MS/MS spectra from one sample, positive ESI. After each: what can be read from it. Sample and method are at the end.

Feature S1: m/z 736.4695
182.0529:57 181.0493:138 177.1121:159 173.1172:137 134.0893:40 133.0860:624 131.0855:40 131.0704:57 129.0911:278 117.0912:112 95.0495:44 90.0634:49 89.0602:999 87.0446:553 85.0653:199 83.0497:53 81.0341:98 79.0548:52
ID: Best ion formula, uncertain: C33H70NO16+. (p = 0.68). Retention time: 3.2 min.
Annotated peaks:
181.0493 C9H9O4+
177.1121 C8H17O4+
173.1172 C9H17O3+
133.0860 C6H13O3+
131.0855 C10H11+
131.0704 C6H11O3+
129.0911 C7H13O2+
117.0912 C6H13O2+
95.0495 C6H7O+
89.0602 C4H9O2+
87.0446 C4H7O2+
85.0653 C5H9O+
83.0497 C5H7O+
81.0341 C5H5O+
79.0548 C6H7+
Candidates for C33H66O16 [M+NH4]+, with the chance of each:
C=CCOCCOCCOCCOCCOCCOCCOCCOCCOCCOCCOCCOCCOCCOCCOCCO (0.27)
C=C(C)OCCOCCOCCOCCOCCOCCOCCOCCOCCOCCOCCOCCOCCOCCOCCO (in silico) (0.03)
not listed (0.70)

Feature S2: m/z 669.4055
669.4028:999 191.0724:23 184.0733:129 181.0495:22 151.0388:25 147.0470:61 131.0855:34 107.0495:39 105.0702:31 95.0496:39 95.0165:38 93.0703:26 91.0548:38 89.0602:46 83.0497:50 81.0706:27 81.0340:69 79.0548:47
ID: Low-mass fragments fit 131.0855 C10H11+, 107.0495 C7H7O+, 105.0702 C8H9+, 95.0496 C6H7O+, 93.0703 C7H9+, 91.0548 C7H7+, 89.0602 C4H9O2+, 83.0497 C5H7O+, 81.0706 C6H9+, 81.0340 C5H5O+, 79.0548 C6H7+. No confident formula. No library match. Retention time: 3.2 min.

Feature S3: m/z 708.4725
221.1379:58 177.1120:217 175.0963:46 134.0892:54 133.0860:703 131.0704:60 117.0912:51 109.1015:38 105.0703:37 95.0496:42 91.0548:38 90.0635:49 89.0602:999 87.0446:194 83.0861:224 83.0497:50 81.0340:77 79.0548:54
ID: Best ion formula, uncertain: C32H70NO15+. This scan alone may not settle the call. (p = 0.86). Retention time: 3.3 min.
Annotated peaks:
221.1379 C10H21O5+
177.1120 C8H17O4+
175.0963 C8H15O4+
133.0860 C6H13O3+
131.0704 C6H11O3+
117.0912 C6H13O2+
95.0496 C6H7O+
89.0602 C4H9O2+
87.0446 C4H7O2+
83.0861 C6H11+
83.0497 C5H7O+
81.0340 C5H5O+
79.0548 C6H7+

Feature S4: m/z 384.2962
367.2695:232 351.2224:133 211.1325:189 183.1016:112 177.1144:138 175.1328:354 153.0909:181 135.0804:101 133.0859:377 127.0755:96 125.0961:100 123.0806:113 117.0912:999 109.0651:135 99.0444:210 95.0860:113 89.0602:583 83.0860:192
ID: C18H42NO7+; most likely C18H38O7 as [M+NH4]+. No structure assigned. (p = 0.89). Retention time: 3.3 min.
Annotated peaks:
367.2695 C18H39O7+ (loss of NH3)
211.1325 C12H19O3+
183.1016 C10H15O3+
177.1144 C11H15NO+•
175.1328 C9H19O3+
153.0909 C9H13O2+
135.0804 C9H11O+
133.0859 C6H13O3+
127.0755 C7H11O2+
125.0961 C8H13O+
123.0806 C8H11O+
117.0912 C6H13O2+
109.0651 C7H9O+
99.0444 C5H7O2+
95.0860 C7H11+
89.0602 C4H9O2+
83.0860 C6H11+
Candidates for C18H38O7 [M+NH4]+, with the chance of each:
OCCCOCCCOCCCOCCCOCCCOCCCO (0.18)
not listed (0.82)

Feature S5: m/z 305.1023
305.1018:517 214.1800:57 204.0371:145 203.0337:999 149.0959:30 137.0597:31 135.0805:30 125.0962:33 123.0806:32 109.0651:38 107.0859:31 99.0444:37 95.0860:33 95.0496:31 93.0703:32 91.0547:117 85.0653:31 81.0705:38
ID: Tentatively Oxypeucedanin, CC(C)(O)C(O)COc1c2ccoc2cc2oc(=O)ccc12 or a related isomer (C16H16O6, [M+H]+). (p = 0.63). Retention time: 3.3 min.
Annotated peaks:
305.1018 precursor
203.0337 C11H7O4+
91.0547 C7H7+
Candidates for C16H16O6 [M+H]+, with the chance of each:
Oxypeucedanin, CC(C)(O)C(O)COc1c2ccoc2cc2oc(=O)ccc12 (0.18)
not listed (0.82)

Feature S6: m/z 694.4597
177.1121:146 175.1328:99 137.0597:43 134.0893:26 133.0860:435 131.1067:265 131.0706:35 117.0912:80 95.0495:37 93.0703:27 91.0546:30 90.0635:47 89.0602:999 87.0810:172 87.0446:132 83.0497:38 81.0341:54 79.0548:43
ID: Best ion formula, uncertain: C31H68NO15+. (p = 0.54). Retention time: 3.3 min.
Annotated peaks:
177.1121 C8H17O4+
175.1328 C9H19O3+
137.0597 C8H9O2+
133.0860 C6H13O3+
131.1067 C7H15O2+
117.0912 C6H13O2+
89.0602 C4H9O2+
87.0810 C5H11O+
87.0446 C4H7O2+
81.0341 C5H5O+
79.0548 C6H7+
Candidates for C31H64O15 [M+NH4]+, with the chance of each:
CCCOCCOCCOCCOCCOCCOCCOCCOCCOCCOCCOCCOCCOCCOCCO (0.26)
not listed (0.74)

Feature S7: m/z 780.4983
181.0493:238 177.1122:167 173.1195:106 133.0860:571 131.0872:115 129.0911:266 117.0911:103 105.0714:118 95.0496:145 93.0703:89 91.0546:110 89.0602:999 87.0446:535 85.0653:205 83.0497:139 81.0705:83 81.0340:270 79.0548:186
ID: C35H74NO17+; most likely C35H70O17 as [M+NH4]+. No structure assigned. (p = 0.86). Retention time: 3.3 min.
Annotated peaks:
181.0493 C9H9O4+
177.1122 C8H17O4+
173.1195 C12H15N+•
133.0860 C6H13O3+
129.0911 C7H13O2+
117.0911 C6H13O2+
95.0496 C6H7O+
93.0703 C7H9+
91.0546 C7H7+
89.0602 C4H9O2+
87.0446 C4H7O2+
85.0653 C5H9O+
83.0497 C5H7O+
81.0705 C6H9+
81.0340 C5H5O+
79.0548 C6H7+
Candidates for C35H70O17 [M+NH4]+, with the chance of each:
C=CCOCCOCCOCCOCCOCCOCCOCCOCCOCCOCCOCCOCCOCCOCCOCCOCCO (0.31)
not listed (0.69)

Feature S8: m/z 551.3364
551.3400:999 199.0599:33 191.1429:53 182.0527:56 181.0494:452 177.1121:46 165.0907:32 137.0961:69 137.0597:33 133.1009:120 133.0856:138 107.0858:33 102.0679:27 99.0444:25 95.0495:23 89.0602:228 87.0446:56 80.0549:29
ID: Low-mass fragments fit 137.0961 C9H13O+, 133.1009 C10H13+, 107.0858 C8H11+, 99.0444 C5H7O2+, 95.0495 C6H7O+, 89.0602 C4H9O2+, 87.0446 C4H7O2+. No confident formula. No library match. Retention time: 3.3 min.

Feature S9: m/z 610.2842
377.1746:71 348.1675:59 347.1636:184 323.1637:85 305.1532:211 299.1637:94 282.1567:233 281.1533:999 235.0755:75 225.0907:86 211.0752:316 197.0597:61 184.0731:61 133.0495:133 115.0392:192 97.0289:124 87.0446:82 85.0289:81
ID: Tentatively Aceroside III, OCC1(O)COC(OCC2OC(OC3CCCCc4ccc(O)c(c4)Oc4ccc(cc4)CC3)C(O)C(O)C2O)C1O or a related isomer (C30H40O12, [M+NH4]+). (p = 0.52). Retention time: 3.3 min.
Annotated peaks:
323.1637 C21H23O3+
305.1532 C21H21O2+
299.1637 C19H23O3+
281.1533 C19H21O2+
235.0755 C16H11O2+
225.0907 C15H13O2+
211.0752 C14H11O2+
197.0597 C13H9O2+
133.0495 C5H9O4+
115.0392 C5H7O3+
97.0289 C5H5O2+
87.0446 C4H7O2+
85.0289 C4H5O2+
Candidates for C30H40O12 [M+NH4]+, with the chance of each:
Aceroside III, OCC1(O)COC(OCC2OC(OC3CCCCc4ccc(O)c(c4)Oc4ccc(cc4)CC3)C(O)C(O)C2O)C1O (0.34)
OCC1(O)COC(OCC2OC(OC3CCCCc4ccc(O)c(c4)Oc4cccc(c4)CC3)C(O)C(O)C2O)C1O (0.13)
not listed (0.53)

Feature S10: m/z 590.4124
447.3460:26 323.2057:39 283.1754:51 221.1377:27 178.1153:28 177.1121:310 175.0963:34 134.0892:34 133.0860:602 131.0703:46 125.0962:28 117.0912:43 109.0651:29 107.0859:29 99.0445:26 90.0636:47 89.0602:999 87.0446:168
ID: C27H60NO12+; most likely C27H56O12 as [M+NH4]+. No structure assigned. Likely class: Organooxygen compounds. (p = 0.75). Retention time: 3.3 min.
Annotated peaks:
283.1754 C12H27O7+
177.1121 C8H17O4+
133.0860 C6H13O3+
131.0703 C6H11O3+
117.0912 C6H13O2+
89.0602 C4H9O2+
87.0446 C4H7O2+
Candidates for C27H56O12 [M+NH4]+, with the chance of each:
CC(CO)OCC(C)OCC(C)OCC(C)OCC(C)OCCOCCOCCOCCOCCOCCO (in silico) (0.13)
CCC(C)COCCOCCOCCOCCOCCOCCOCCOCCOCCOCCOCCO (0.07)
CCCCCOCCOCCOCCOCCOCCOCCOCCOCCOCCOCCOCCO (0.03)
not listed (0.77)

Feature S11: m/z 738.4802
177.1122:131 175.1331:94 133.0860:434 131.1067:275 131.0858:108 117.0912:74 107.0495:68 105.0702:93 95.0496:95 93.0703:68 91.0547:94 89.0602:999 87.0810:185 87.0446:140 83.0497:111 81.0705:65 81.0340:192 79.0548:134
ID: C33H72NO16+; most likely C33H68O16 as [M+NH4]+. No structure assigned. Likely class: Organooxygen compounds. (p = 0.84). Retention time: 3.3 min.
Annotated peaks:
177.1122 C8H17O4+
175.1331 C9H19O3+
133.0860 C6H13O3+
131.1067 C7H15O2+
131.0858 C10H11+
117.0912 C6H13O2+
107.0495 C7H7O+
105.0702 C8H9+
95.0496 C6H7O+
93.0703 C7H9+
91.0547 C7H7+
89.0602 C4H9O2+
87.0810 C5H11O+
87.0446 C4H7O2+
83.0497 C5H7O+
81.0705 C6H9+
81.0340 C5H5O+
79.0548 C6H7+
Candidates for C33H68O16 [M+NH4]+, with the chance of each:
CCCOCCOCCOCCOCCOCCOCCOCCOCCOCCOCCOCCOCCOCCOCCOCCO (0.18)
CC(C)OCCOCCOCCOCCOCCOCCOCCOCCOCCOCCOCCOCCOCCOCCOCCO (in silico) (0.03)
not listed (0.79)

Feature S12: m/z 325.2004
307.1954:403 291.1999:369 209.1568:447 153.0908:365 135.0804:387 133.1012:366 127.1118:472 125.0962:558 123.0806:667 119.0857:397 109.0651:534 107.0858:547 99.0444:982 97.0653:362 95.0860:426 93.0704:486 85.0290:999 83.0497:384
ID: C18H29O5+; most likely C18H28O5 as [M+H]+. No structure assigned. (p = 0.85). Retention time: 3.3 min.
Annotated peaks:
153.0908 C9H13O2+
135.0804 C9H11O+
133.1012 C10H13+
127.1118 C8H15O+
125.0962 C8H13O+
123.0806 C8H11O+
119.0857 C9H11+
109.0651 C7H9O+
107.0858 C8H11+
99.0444 C5H7O2+
97.0653 C6H9O+
95.0860 C7H11+
93.0704 C7H9+
85.0290 C4H5O2+
83.0497 C5H7O+
Candidates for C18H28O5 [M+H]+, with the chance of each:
Hymeglusin, CC(=CC(=O)O)C=C(C)CC(C)CCCCC1OC(=O)C1CO (0.09)
CC12CC3OCCCC3OC1CC1OC3CCCOC3CC1O2 (0.05)
not listed (0.86)

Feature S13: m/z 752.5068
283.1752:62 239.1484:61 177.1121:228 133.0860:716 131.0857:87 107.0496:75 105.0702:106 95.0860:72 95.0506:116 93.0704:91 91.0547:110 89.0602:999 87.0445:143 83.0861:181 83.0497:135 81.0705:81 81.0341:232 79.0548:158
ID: Low-mass fragments fit 133.0860 C6H13O3+, 131.0857 C10H11+, 107.0496 C7H7O+, 105.0702 C8H9+, 95.0860 C7H11+, 93.0704 C7H9+, 91.0547 C7H7+, 89.0602 C4H9O2+, 87.0445 C4H7O2+, 83.0861 C6H11+, 83.0497 C5H7O+, 81.0705 C6H9+, 81.0341 C5H5O+, 79.0548 C6H7+. No confident formula. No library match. Retention time: 3.4 min.

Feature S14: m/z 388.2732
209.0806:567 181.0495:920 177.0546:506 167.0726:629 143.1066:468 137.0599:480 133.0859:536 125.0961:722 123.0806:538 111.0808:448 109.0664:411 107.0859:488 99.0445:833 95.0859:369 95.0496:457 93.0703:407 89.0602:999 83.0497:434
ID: Low-mass fragments fit 143.1066 C8H15O2+, 133.0859 C6H13O3+, 125.0961 C8H13O+, 123.0806 C8H11O+, 111.0808 C7H11O+, 107.0859 C8H11+, 99.0445 C5H7O2+, 95.0859 C7H11+, 95.0496 C6H7O+, 93.0703 C7H9+, 89.0602 C4H9O2+, 83.0497 C5H7O+. No confident formula. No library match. Retention time: 3.4 min.

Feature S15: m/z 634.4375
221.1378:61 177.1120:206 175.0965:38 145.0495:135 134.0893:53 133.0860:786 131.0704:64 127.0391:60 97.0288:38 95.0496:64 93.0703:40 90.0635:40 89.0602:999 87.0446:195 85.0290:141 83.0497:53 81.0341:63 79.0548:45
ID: C29H64NO13+; most likely C29H60O13 as [M+NH4]+. No structure assigned. This scan alone may not settle the call. (p = 0.86). Retention time: 3.4 min.
Annotated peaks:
221.1378 C10H21O5+
177.1120 C8H17O4+
145.0495 C6H9O4+
133.0860 C6H13O3+
131.0704 C6H11O3+
127.0391 C6H7O3+
95.0496 C6H7O+
93.0703 C7H9+
89.0602 C4H9O2+
87.0446 C4H7O2+
85.0290 C4H5O2+
83.0497 C5H7O+
81.0341 C5H5O+
79.0548 C6H7+

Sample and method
Listed for the study as a whole: Homo sapiens, environmental samples
Instrument: Orbitrap (Q-Exactive)
Study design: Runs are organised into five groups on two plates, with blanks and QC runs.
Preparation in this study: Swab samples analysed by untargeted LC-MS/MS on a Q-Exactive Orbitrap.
Material: swab
